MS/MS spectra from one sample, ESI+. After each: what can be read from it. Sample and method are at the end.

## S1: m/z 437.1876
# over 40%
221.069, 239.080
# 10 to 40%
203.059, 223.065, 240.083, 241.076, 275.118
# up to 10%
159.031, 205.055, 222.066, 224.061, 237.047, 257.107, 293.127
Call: Tentative formulas, best first: C18H34N2O6PS+ 0.10. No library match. Retention time: 130 s.

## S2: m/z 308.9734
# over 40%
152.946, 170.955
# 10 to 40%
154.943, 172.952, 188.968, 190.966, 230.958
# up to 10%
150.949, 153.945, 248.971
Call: Reads as inorganic or metal-containing ion. (p = 0.80). Retention time: 52 s.

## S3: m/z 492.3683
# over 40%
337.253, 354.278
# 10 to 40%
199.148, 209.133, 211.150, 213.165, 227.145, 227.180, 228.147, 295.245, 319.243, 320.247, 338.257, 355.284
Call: No formula scored well. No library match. Retention time: 139 s.

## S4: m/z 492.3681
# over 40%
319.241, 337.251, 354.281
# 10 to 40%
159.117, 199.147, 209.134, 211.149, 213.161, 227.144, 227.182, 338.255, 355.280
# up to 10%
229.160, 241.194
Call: By mass alone: 159.117 C12H15+. No formula scored well. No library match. Retention time: 137 s.

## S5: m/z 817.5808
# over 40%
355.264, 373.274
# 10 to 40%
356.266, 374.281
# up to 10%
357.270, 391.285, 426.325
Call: Ion formula C48H81O10+; adduct and structure open. Retention time: 66 s.

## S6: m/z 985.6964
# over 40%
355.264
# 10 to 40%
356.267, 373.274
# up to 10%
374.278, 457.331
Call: Best ion formula, uncertain: C58H97O12+. (p = 0.86). Retention time: 154 s.
Peak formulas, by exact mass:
- 355.264 C24H35O2+
- 373.274 C24H37O3+
- 457.331 C29H45O4+

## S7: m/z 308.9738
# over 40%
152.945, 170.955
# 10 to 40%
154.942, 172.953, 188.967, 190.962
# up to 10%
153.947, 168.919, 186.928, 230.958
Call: Reads as inorganic or metal-containing ion. (p = 0.80). Retention time: 100 s.

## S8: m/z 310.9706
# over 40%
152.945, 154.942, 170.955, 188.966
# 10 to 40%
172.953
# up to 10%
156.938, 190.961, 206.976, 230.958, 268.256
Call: Reads as inorganic or metal-containing ion. (p = 0.80). Retention time: 90 s.

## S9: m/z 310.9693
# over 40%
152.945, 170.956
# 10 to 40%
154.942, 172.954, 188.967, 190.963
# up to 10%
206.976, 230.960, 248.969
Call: Reads as inorganic or metal-containing ion. (p = 0.80). Retention time: 82 s.

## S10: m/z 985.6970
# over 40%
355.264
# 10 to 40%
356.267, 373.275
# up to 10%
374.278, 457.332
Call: Best ion formula, uncertain: C58H97O12+. (p = 0.86). Retention time: 173 s.
Peak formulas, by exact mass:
- 355.264 C24H35O2+
- 373.275 C24H37O3+
- 457.332 C29H45O4+

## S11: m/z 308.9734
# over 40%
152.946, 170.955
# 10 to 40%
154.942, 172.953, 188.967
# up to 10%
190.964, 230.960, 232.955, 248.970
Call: Reads as inorganic or metal-containing ion. (p = 0.80). Retention time: 87 s.

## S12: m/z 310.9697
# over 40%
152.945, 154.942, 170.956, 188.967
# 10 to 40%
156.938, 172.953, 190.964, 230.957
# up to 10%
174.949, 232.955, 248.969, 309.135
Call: Reads as inorganic or metal-containing ion. (p = 0.80). Retention time: 56 s.

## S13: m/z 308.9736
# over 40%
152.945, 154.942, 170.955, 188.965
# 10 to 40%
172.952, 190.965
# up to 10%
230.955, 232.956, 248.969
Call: Reads as inorganic or metal-containing ion. (p = 0.80). Retention time: 95 s.

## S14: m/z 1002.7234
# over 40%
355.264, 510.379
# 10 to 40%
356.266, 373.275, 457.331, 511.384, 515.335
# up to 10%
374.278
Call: Best ion formula, uncertain: C58H100NO12+. This ion alone may not settle the call. (p = 0.79). Retention time: 156 s.
Peak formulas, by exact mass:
- 355.264 C24H35O2+
- 373.275 C24H37O3+
- 457.331 C29H45O4+
- 510.379 C29H52NO6+
- 515.335 C31H47O6+

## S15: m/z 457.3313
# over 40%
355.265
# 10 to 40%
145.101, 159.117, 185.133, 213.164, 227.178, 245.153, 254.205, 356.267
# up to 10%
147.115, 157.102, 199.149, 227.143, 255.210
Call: By mass alone: 159.117 C12H15+, 157.102 C12H13+, 145.101 C11H13+. No formula scored well. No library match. Retention time: 159 s.

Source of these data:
MS platform: maXis
Material: synthetic acyl ester mixture with fatty acid C5:0
Method: LC-MS/MS, maXis Q-ToF, positive mode
Run type: standard
Dataset: Synthetic mixtures of acyl esters
Keywords: acyl esters, lipid
